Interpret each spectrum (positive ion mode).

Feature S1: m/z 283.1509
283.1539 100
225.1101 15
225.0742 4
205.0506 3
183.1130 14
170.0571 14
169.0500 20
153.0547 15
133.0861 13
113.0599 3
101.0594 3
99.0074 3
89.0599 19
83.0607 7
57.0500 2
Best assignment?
Small ions: 133.0861 C6H13O3+, 113.0599 C6H9O2+, 101.0594 C5H9O2+, 89.0599 C4H9O2+, 83.0607 C4H7N2+. Commonly read as 133.0861 (polyethylene glycol unit), 89.0599 (polyethylene glycol unit), though other structures fit. Retention 56 s.

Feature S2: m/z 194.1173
194.1175 100 precursor
188.9249 19
180.0421 2
176.0704 1
170.9137 2
149.0597 2
136.0470 1
135.0440 63 C8H7O2+ (loss of C3H9N)
121.0648 1
107.0491 5 C7H7O+ (loss of C4H9NO)
105.0697 1
89.0597 2
58.0656 17 C3H8N+ (loss of C8H8O2)
56.9653 2
Annotation?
C11H16NO2+; most likely C11H16NO2 as [M]+. No structure assigned. Retention 65 s.
Ranked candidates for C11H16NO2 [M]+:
  (4-carboxyphenyl)methyl-trimethylazanium, C[N+](C)(C)Cc1ccc(C(=O)O)cc1 (0.50)
  (3-carboxyphenyl)methyl-trimethylazanium, C[N+](C)(C)Cc1cccc(C(=O)O)c1 (0.03)
  not listed (0.47)

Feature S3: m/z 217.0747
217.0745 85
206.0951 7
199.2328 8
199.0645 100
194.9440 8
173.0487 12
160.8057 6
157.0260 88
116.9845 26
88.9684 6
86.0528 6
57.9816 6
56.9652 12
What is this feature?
Likely calcium adduct ion: CaC9H16NONa+. Retention 50 s.

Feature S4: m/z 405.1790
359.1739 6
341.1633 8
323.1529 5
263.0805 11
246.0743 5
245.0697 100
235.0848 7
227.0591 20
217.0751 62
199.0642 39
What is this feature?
Ranked ion formulas (unconfirmed): C16H29N4O6S+ (85% of fragment height). Retention 50 s.

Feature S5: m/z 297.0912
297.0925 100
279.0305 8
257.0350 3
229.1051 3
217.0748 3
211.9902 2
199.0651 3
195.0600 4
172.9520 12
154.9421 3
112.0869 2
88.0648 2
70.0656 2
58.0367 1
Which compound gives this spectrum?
Small ions: 70.0656 C4H8N+. Commonly read as 70.0656 (proline immonium), though other structures fit. Retention 54 s.

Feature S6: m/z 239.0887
239.0895 100 precursor
221.0783 7 C10H14NaO4+ (loss of H2O)
140.0698 4
133.0858 4 C6H13O3+ (loss of C4H3NaO2)
89.0598 25 C4H9O2+ (loss of C6H7NaO3)
84.9600 10
Annotation?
Ion formula probably C10H16NaO5+. Retention 71 s.

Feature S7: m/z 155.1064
155.1066 89 precursor
140.0468 35
137.0959 16 C9H13O+ (loss of H2O)
132.9588 7
131.9743 43
129.0545 6
123.0442 12
113.9637 77
111.0801 5 C7H11O+ (loss of C2H4O)
111.0441 29 C6H7O2+ (loss of C3H8)
109.1013 16 C8H13+ (loss of CH2O2)
109.0649 29 C7H9O+ (loss of C2H6O)
99.0441 64 C5H7O2+ (loss of C4H8)
97.0648 100 C6H9O+ (loss of C3H6O)
95.0856 43 C7H11+ (loss of C2H4O2)
95.0492 30 C6H7O+ (loss of C3H8O)
93.0699 11 C7H9+ (loss of C2H6O2)
90.9478 21
85.0650 17 C5H9O+ (loss of C4H6O)
83.0492 5 C5H7O+ (loss of C4H8O)
81.0701 12 C6H9+ (loss of C3H6O2)
79.0544 6 C6H7+ (loss of C3H8O2)
74.0965 5
72.9374 46
71.0494 18 C4H7O+ (loss of C5H8O)
69.0701 8 C5H9+ (loss of C4H6O2)
67.0546 11 C5H7+ (loss of C4H8O2)
56.9651 8
Which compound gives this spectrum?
C9H15O2+; most likely C9H14O2 as [M+H]+. No structure assigned. Retention 72 s.

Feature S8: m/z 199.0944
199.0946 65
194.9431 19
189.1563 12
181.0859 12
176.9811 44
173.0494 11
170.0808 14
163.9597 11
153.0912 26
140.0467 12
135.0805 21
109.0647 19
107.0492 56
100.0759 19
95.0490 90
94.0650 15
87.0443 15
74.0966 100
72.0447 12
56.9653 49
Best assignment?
Small ions: 95.0490 C6H7O+, 94.0650 C6H8N+, 87.0443 C4H7O2+. Retention 61 s.

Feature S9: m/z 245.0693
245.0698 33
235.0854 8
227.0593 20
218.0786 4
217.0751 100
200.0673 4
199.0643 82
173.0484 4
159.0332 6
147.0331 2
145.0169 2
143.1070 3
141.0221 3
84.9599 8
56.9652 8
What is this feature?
Reads as metal adduct ion. Retention 48 s.

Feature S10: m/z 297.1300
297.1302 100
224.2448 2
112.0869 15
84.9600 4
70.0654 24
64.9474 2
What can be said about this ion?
Small ions: 112.0869 C5H10N3+, 70.0654 C4H8N+. Commonly read as 70.0654 (proline immonium), though other structures fit. Ranked ion formulas (unconfirmed): C11H17N6O4+ (64% of fragment height). Retention 74 s.

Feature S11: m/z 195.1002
195.1014 100 precursor
177.0910 45 C11H13O2+ (loss of H2O)
172.9532 2
159.0806 3 C11H11O+ (loss of 2 H2O)
153.0911 3 C9H13O2+ (loss of C2H2O)
151.0138 1
149.0961 42 C10H13O+ (loss of CH2O2)
149.0601 3 C9H9O2+ (loss of C2H6O)
138.0659 8
136.0474 7
135.0803 28 C9H11O+ (loss of C2H4O2)
135.0440 48 C8H7O2+ (loss of C3H8O)
133.1012 10 C10H13+ (loss of CH2O3)
131.0856 26 C10H11+ (loss of CH2O2 + H2O)
121.1012 11 C9H13+ (loss of C2H2O3)
107.0855 54 C8H11+ (loss of C3H4O3)
107.0489 6 C7H7O+ (loss of C4H8O2)
105.0699 10 C8H9+ (loss of C3H6O3)
93.0697 7 C7H9+ (loss of C4H6O3)
91.0543 3 C7H7+ (loss of C4H8O3)
89.0600 2
84.9599 3
79.0542 2
69.9338 1
58.0656 14
56.9650 2
55.9346 1
What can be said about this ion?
C11H15O3+; most likely C11H14O3 as [M+H]+. No structure assigned. Retention 72 s.
Ranked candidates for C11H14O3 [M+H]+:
  Galiellalactone, CC1C=C2C(=O)OC3CCC(C1)C23O (0.19)
  Dehydrololiolide, (R)-, CC1(C)CC(=O)CC2(C)OC(=O)C=C12 (0.06)
  4a,5-dimethyl-4,5,6,7-tetrahydroisochromene-1,3-dione, CC1CCC=C2C(=O)OC(=O)CC21C (0.04)
  8-methyl-2-oxatricyclo[6.3.0.01,5]undecane-3,9-dione, CC12CCC3CC(=O)OC31CCC2=O (0.03)
  not listed (0.68)

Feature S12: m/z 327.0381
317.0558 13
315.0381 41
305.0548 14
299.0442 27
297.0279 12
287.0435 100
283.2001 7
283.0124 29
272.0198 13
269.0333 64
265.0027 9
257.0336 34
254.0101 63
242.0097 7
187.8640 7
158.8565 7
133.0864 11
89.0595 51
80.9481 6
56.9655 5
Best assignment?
Precursor loses CO to 299.0442, CH2O to 297.0279. Small ions: 133.0864 C6H13O3+, 89.0595 C4H9O2+. Commonly read as 89.0595 (polyethylene glycol unit), though other structures fit. Retention 67 s.

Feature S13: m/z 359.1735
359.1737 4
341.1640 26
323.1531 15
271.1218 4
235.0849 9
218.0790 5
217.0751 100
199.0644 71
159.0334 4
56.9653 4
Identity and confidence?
Precursor loses H2O to 341.1640, 2 H2O to 323.1531. Ranked ion formulas (unconfirmed): C14H33O6P2+ (74% of fragment height); C15H27N4O4S+ (76% of fragment height). Top candidate: [M+H]+ of C14H32O6P2. Assuming C14H33O6P2+: peaks explained: 341.1640 C14H31O5P2+, 323.1531 C14H29O4P2+, 271.1218 C10H25O4P2+, 217.0751 C6H19O4P2+, 199.0644 C6H17O3P2+. Retention 49 s.

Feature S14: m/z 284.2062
239.1490 81 C10H23O6+ (loss of C2H7N)
177.1114 12
133.0857 61 C6H13O3+ (loss of C6H17NO3)
112.0869 6
90.9476 8
89.0597 100 C4H9O2+ (loss of C8H21NO4)
67.9466 6
What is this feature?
Tentatively 3,6,9,12,15-Pentaoxaheptadecan-1-ol, CCOCCOCCOCCOCCOCCO (C12H26O6, [M+NH4]+). Likely class: Organooxygen compounds. Retention 48 s.
Ranked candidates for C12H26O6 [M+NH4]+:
  3,6,9,12,15-Pentaoxaheptadecan-1-ol, CCOCCOCCOCCOCCOCCO (0.54)
  not listed (0.46)

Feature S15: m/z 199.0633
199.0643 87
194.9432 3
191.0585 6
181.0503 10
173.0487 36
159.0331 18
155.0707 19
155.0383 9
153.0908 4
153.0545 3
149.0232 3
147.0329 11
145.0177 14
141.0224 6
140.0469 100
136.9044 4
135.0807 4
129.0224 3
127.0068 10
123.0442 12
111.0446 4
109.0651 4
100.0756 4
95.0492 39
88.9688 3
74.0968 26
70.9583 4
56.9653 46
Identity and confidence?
Small ions: 95.0492 C6H7O+. Retention 48 s.

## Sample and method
Species: Homo sapiens
Acquired on: Q Exactive
Extract: 100% water
Material: feces
Method: C18 RP-UHPLC Q Exactive positive
Swab type: S2
Title: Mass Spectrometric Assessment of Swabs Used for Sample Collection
